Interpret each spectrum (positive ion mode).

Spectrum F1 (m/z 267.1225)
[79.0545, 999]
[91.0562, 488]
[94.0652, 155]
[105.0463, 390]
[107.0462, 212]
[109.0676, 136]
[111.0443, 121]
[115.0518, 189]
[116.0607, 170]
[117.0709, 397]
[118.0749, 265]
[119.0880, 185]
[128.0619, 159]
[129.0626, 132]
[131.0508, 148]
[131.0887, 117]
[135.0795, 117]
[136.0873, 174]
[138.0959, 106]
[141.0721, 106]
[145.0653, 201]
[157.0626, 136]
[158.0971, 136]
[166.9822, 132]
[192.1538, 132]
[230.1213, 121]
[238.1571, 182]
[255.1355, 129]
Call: Precursor loses C5H8O4 to 135.0795. Peaks explained: 145.0653 C10H9O+, 135.0795 C9H11O+, 131.0508 C9H7O+, 117.0709 C9H9+, 111.0443 C6H7O2+, 79.0545 C6H7+. Tentative composition C14H19O5+. Much of the strong signal is not assigned to this ion. RT = 2.6 min

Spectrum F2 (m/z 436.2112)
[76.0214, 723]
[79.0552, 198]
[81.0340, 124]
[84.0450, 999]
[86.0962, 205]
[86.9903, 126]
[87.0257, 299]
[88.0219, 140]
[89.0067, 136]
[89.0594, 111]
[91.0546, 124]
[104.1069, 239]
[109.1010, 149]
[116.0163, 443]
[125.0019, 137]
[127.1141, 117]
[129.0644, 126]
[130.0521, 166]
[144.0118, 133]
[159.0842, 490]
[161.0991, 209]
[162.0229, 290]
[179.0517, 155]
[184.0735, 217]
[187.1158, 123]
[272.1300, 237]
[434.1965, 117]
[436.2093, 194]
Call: Peaks explained: 162.0229 C5H8NO3S+, 159.0842 C8H15OS+, 116.0163 C4H6NOS+, 87.0257 C4H7S+, 84.0450 C4H6NO+, 76.0214 C2H6NS+. Likely formula C18H33N3O7S ([M+H]+, ion C18H34N3O7S+). Confidence 0.87. RT = 2.6 min.
Candidates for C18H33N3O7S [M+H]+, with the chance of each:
  NC(CCC(=O)NC(CSCCCCCCCCO)C(=O)NCC(=O)O)C(=O)O (in silico): 0.06
  CCCCCC(CCO)SCC(NC(=O)CCC(N)C(=O)O)C(=O)NCC(=O)O (in silico): 0.05
  Glutamyl-S-(C8H17O)-cysteinylglycine, CCCCCCCC(O)SCC(NC(=O)CCC(N)C(=O)O)C(=O)NCC(=O)O: 0.03
  something else: 0.86

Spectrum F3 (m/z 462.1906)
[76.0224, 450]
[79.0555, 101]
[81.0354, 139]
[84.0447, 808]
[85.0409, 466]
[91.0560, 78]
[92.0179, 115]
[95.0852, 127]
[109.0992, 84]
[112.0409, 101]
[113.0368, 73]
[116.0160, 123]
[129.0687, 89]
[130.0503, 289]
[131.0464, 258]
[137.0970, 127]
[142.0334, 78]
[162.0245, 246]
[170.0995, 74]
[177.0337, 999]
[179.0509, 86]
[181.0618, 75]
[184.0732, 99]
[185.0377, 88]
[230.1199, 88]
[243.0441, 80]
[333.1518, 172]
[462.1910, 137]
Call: Likely formula C19H31N3O8S ([M+H]+, ion C19H32N3O8S+). Likely class: Carboxylic acids and derivatives. Confidence 0.83. RT = 2.6 min.
Candidates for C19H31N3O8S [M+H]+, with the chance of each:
  CCCCCC1OC(=O)CC1SCC(NC(=O)CCC(N)C(=O)O)C(=O)NCC(=O)O (in silico): 0.08
  CCCCC=CC(CC(=O)O)SCC(NC(=O)CCC(N)C(=O)O)C(=O)NCC(=O)O (in silico): 0.03
  something else: 0.89

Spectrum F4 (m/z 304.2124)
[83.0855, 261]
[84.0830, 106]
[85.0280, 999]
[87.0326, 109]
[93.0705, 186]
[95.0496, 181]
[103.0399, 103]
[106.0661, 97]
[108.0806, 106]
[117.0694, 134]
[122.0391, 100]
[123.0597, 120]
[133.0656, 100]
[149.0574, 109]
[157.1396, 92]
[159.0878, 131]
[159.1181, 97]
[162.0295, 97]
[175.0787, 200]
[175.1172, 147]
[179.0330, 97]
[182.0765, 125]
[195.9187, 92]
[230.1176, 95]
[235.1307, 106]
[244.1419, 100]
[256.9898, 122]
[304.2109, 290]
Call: Tentatively the lipid CAR 8:0;O (C15H29NO5, [M+H]+). A better scan would help confirm this. Confidence 0.52. RT = 2.6 min

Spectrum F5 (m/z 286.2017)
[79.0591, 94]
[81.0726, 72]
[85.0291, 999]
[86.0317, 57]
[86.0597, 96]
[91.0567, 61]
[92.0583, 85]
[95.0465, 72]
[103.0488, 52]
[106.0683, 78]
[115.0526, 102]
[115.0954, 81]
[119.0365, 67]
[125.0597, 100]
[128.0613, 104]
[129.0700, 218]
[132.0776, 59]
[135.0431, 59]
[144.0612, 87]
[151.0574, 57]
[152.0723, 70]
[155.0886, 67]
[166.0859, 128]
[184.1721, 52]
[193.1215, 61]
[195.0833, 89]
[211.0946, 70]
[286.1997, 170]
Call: Tentative composition C15H28NO4+. Confidence 0.63. RT = 2.6 min

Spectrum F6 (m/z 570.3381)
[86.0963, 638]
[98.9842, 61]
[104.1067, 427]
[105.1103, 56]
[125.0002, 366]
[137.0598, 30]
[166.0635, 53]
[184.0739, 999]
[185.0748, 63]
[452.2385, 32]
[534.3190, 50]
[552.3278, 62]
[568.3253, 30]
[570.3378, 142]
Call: Fragments with one fitting formula: 104.1067 C5H14NO+, 86.0963 C5H12N+. Possible markers: 104.1067 (choline). Tentative formulas, best first: C31H49NNaO7+ (score 0.12, explains 87%). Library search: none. RT = 2.6 min

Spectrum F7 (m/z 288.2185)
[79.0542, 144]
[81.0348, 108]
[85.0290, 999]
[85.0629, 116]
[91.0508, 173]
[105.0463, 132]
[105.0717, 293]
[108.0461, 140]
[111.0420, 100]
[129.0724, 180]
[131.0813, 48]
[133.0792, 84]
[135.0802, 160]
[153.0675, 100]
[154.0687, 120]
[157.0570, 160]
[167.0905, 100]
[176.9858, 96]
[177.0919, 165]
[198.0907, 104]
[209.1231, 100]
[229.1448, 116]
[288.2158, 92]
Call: Precursor loses C3H9N to 229.1448. Peaks explained: 135.0802 C9H11O+, 108.0461 C6H6NO+, 85.0290 C4H5O2+, 79.0542 C6H7+. Tentative composition C15H30NO4+. RT = 2.7 min

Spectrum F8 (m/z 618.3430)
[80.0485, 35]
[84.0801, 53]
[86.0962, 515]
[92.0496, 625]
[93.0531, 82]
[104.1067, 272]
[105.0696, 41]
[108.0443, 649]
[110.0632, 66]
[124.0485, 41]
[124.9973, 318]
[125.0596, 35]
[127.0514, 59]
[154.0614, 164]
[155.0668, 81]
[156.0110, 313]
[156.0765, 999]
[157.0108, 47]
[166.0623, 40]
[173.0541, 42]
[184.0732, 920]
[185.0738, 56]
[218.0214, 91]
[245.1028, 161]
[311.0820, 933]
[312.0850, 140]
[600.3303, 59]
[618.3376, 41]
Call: Composition C30H53NO10P+; not identified further. Likely class: Glycerophospholipids. Confidence 0.93. RT = 2.7 min

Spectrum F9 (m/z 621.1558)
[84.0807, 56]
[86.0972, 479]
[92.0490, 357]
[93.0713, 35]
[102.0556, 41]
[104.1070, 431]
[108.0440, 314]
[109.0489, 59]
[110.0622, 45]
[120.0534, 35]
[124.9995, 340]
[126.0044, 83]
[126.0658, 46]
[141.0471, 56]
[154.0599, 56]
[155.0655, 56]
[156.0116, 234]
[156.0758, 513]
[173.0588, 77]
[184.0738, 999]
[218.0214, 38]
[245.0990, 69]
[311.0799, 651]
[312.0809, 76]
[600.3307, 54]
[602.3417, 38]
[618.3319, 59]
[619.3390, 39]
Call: The ion at 311.0799 would be the monomer if this is a proton-bound dimer. Fragments with one fitting formula: 104.1070 C5H14NO+, 86.0972 C5H12N+, 84.0807 C5H10N+. Possible markers: 104.1070 (choline). No formula scored well. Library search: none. RT = 2.7 min

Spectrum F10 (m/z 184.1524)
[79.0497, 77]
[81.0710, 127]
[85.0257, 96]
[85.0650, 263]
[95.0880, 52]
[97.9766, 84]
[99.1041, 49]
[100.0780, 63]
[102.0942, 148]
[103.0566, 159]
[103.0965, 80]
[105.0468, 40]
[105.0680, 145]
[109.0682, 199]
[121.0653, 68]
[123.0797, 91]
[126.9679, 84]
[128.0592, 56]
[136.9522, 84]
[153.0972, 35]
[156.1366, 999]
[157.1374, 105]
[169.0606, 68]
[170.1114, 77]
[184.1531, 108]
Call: Likely inorganic or metal-containing ion. A better scan would help confirm this. Confidence 0.72. RT = 2.7 min

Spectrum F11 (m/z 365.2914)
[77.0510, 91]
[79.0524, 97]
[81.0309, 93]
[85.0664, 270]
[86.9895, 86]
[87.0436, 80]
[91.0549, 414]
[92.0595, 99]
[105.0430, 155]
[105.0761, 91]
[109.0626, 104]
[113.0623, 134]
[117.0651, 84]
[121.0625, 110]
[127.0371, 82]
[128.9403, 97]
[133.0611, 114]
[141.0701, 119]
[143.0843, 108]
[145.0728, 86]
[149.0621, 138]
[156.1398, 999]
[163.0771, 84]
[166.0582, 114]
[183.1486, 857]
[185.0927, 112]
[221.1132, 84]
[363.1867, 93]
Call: Composition C20H37N4O2+; not identified further. A better scan would help confirm this. Confidence 0.95. RT = 2.7 min

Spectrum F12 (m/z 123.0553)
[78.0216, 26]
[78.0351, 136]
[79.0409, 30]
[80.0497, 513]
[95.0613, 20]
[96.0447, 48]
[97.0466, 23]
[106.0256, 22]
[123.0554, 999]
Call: Precursor loses HNCO to 80.0497. Likely Nicotinamide, NC(=O)c1cccnc1 (C6H6N2O, [M+H]+). Likely class: Pyridines and derivatives. Confidence 0.89. RT = 2.8 min.
Candidates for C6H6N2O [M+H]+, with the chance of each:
  Nicotinamide, NC(=O)c1cccnc1: 0.89
  something else: 0.11

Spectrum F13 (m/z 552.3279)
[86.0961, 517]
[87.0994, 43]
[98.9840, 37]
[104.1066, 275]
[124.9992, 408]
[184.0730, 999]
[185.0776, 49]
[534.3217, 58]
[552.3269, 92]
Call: Assigned ions: 184.0730 C5H15NO4P+, 86.0961 C5H12N+. Tentatively the lipid PC 18:1;O (C26H50NO9P, [M+H]+). Confidence 0.75. RT = 2.8 min

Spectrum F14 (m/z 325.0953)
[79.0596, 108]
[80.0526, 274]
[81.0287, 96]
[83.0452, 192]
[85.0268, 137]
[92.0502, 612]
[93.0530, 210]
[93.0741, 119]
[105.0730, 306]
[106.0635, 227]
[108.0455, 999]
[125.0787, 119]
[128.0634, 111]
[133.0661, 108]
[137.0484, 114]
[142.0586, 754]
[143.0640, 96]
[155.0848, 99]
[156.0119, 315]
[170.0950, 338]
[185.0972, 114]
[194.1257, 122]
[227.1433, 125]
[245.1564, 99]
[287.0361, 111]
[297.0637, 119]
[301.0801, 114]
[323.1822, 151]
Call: Precursor loses C2H4 to 297.0637. Fragments: 108.0455 C6H6NO+, 92.0502 C6H6N+. Tentative composition C13H17N4O4S+. Likely class: Benzene and substituted derivatives. Confidence 0.57. RT = 2.8 min.
Candidates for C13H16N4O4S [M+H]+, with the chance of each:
  CCOCn1ccc(NS(=O)(=O)c2ccc(N)cc2)nc1=O: 0.16
  something else: 0.84

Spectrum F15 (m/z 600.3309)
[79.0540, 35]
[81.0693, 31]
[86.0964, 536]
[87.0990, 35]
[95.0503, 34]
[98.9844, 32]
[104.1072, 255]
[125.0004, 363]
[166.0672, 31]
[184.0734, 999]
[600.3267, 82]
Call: Main product ions: 184.0734 C5H15NO4P+, 125.0004 C2H6O4P+, 86.0964 C5H12N+. Likely formula C30H50NO9P ([M+H]+, ion C30H51NO9P+). Likely class: Glycerophospholipids. Confidence 0.71. RT = 2.9 min

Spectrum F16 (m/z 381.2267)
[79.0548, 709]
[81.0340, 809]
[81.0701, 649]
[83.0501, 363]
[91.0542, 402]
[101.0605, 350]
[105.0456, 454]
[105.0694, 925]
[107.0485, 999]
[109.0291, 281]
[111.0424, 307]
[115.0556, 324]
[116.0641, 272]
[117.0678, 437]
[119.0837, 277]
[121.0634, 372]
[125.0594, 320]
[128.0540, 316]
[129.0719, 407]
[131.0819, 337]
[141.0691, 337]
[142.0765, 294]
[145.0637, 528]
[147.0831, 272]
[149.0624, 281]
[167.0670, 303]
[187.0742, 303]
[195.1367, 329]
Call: Fragment formulas: 107.0485 C7H7O+, 105.0694 C8H9+, 81.0340 C5H5O+. Likely formula C21H32O6 ([M+H]+, ion C21H33O6+). Confidence 0.77. RT = 3.0 min

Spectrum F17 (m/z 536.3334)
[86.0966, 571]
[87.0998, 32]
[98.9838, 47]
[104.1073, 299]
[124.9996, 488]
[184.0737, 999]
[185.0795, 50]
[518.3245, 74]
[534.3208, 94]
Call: Fragment formulas: 184.0737 C5H15NO4P+, 124.9996 C2H6O4P+, 104.1073 C5H14NO+, 86.0966 C5H12N+. Likely formula C26H50NO8P ([M+H]+, ion C26H51NO8P+). Likely class: Glycerophospholipids. Confidence 0.99. RT = 3.0 min

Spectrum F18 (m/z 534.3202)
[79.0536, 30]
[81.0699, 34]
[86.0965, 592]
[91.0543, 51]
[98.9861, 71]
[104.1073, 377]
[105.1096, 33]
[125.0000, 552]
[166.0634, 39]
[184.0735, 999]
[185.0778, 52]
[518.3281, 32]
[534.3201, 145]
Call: Probably PC 18:2, C26H48NO8P, as [M+H]+. Confidence 0.70. RT = 3.0 min

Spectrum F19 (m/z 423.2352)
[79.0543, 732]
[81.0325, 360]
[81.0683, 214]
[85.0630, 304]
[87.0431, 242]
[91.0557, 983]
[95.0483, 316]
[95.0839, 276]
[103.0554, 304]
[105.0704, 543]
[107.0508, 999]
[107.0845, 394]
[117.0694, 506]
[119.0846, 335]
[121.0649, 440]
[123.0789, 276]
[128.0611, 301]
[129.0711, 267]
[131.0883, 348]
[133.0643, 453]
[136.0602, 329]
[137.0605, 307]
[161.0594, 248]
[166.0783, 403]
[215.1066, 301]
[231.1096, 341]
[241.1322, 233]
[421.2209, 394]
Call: Tentative composition C23H35O7+. Another ion of the same compound would help confirm this. Confidence 0.70. RT = 3.1 min

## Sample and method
Organism or sample type: Mus musculus
Instrument: maXis
Material: heart tissue
Health: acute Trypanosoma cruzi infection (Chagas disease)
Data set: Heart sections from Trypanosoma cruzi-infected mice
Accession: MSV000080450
